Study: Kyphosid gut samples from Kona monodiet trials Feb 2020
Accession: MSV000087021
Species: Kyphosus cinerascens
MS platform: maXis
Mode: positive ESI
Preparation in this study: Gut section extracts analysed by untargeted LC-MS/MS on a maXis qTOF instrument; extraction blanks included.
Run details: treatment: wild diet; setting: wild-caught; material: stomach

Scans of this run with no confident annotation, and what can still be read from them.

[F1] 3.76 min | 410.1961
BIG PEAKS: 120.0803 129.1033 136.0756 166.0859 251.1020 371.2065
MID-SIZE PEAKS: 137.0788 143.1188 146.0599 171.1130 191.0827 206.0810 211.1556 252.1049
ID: Ion formula probably C24H28NO5+. Much of the strong signal is not assigned to this ion.

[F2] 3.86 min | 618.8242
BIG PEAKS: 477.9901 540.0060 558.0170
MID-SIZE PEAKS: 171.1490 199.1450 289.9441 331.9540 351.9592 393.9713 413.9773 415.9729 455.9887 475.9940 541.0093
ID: Likely inorganic or metal-containing ion.

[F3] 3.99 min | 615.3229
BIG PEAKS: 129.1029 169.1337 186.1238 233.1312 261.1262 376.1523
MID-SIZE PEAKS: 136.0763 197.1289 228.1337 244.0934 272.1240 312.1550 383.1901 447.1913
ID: Small ions: 169.1337 C9H17N2O+, 136.0763 C8H10NO+, 129.1029 C6H13N2O+.

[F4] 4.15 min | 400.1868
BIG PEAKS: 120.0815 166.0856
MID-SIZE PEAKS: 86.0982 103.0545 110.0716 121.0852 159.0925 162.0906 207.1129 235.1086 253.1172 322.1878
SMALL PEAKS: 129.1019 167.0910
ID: Likely Phe-Ser-Phe, NC(Cc1ccccc1)C(=O)NC(CO)C(=O)NC(Cc1ccccc1)C(=O)O or a close isomer (C21H25N3O5, [M+H]+). Likely class: Polypeptides.
Possible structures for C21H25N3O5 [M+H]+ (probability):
- Phe-Ser-Phe, NC(Cc1ccccc1)C(=O)NC(CO)C(=O)NC(Cc1ccccc1)C(=O)O (75%)
- something else (25%)
Assigned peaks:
- 103.0545: C8H7+
- 110.0716: C5H8N3+
- 120.0815: C8H10N+
- 129.1019: C6H13N2O+
- 159.0925: C10H11N2+
- 166.0856: C9H12NO2+
- 207.1129: C11H15N2O2+
- 235.1086: C12H15N2O3+

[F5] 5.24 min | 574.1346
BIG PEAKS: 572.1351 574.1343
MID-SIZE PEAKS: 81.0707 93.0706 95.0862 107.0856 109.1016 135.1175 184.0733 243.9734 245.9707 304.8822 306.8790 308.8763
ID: Small ions: 135.1175 C10H15+, 109.1016 C8H13+, 107.0856 C8H11+, 95.0862 C7H11+.

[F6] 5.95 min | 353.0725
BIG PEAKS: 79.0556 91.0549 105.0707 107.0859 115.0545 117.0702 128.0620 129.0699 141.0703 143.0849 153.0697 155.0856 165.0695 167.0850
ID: Small ions: 141.0703 C11H9+, 129.0699 C10H9+, 117.0702 C9H9+, 115.0545 C9H7+, 107.0859 C8H11+.

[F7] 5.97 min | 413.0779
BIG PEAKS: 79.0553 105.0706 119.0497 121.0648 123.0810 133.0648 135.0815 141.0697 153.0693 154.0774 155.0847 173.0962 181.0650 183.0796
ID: Small ions: 141.0697 C11H9+, 123.0810 C8H11O+, 121.0648 C8H9O+.

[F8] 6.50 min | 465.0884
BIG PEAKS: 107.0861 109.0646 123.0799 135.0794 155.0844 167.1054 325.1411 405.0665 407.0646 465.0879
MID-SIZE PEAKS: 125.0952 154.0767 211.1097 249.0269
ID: Likely formula C20H27BrO6 ([M+Na]+, ion C20H27BrNaO6+).
Assigned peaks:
- 107.0861: C8H11+
- 109.0646: C7H9O+
- 123.0799: C8H11O+
- 167.1054: C8H16NaO2+
- 211.1097: C13H16NaO+
- 249.0269: C13H14Br+
- 325.1411: C18H22NaO4+
- 405.0665: C18H23BrNaO4+ loss of C2H4O2
- 465.0879: precursor

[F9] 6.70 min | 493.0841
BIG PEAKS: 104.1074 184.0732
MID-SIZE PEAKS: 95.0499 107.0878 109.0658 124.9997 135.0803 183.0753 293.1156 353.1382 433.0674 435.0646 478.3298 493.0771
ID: Small ions: 135.0803 C9H11O+, 104.1074 C5H14NO+.

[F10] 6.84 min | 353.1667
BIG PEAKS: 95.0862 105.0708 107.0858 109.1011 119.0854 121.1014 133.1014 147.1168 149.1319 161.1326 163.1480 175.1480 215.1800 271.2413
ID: Small ions: 163.1480 C12H19+, 161.1326 C12H17+, 147.1168 C11H15+, 133.1014 C10H13+, 121.1014 C9H13+, 119.0854 C9H11+, 109.1011 C8H13+, 107.0858 C8H11+, 95.0862 C7H11+.

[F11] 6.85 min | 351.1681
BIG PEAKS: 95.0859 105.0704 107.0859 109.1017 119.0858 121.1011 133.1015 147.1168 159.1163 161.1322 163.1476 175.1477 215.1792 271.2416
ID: Small ions: 147.1168 C11H15+, 133.1015 C10H13+, 121.1011 C9H13+, 119.0858 C9H11+, 109.1017 C8H13+, 107.0859 C8H11+, 105.0704 C8H9+, 95.0859 C7H11+.

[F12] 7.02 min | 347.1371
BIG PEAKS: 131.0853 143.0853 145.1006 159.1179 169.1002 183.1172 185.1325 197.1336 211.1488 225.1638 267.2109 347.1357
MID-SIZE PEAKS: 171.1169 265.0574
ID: Formula candidates: C14H24N2O6P+ (score 0.11, explains 57%). Small ions: 171.1169 C13H15+, 143.0853 C11H11+, 131.0853 C10H11+.

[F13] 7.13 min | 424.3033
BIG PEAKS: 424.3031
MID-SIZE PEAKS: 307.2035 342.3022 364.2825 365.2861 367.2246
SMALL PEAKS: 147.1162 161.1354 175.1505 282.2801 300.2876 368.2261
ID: Ion formula probably C22H43NNaO5+.

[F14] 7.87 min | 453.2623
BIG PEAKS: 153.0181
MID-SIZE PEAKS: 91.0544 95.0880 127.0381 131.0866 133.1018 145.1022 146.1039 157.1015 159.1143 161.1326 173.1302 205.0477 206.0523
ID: Small ions: 161.1326 C12H17+, 157.1015 C12H13+, 133.1018 C10H13+, 91.0544 C7H7+.

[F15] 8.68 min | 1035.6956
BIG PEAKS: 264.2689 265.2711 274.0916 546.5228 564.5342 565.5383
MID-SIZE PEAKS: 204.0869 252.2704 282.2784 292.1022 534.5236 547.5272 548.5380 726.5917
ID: Likely formula C53H98N2O17 ([M+H]+, ion C53H99N2O17+). Much of the strong signal is not assigned to this ion.

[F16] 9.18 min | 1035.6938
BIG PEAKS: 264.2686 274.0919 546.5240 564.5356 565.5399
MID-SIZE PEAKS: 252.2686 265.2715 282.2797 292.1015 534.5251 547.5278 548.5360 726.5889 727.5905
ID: Likely formula C53H98N2O17 ([M+H]+, ion C53H99N2O17+). Much of the strong signal is not assigned to this ion.
